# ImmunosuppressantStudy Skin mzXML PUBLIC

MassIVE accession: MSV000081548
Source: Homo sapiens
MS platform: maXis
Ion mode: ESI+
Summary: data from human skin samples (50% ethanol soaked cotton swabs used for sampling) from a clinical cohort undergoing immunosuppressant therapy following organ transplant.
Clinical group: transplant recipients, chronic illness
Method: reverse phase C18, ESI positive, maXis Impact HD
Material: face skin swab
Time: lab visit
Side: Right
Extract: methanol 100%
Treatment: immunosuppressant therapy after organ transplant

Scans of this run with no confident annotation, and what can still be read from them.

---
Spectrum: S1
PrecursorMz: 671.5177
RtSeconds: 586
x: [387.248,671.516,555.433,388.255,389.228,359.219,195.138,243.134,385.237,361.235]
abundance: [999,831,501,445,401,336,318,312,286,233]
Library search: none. No confident formula.

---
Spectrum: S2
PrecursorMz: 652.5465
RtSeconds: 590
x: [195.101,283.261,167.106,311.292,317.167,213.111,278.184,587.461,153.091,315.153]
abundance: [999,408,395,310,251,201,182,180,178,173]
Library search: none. No confident formula.

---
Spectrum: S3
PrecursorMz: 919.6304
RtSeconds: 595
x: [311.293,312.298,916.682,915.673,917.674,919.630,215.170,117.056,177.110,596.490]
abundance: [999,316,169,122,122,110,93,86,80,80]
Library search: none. No confident formula. Small ions: 117.056 C5H9O3+.
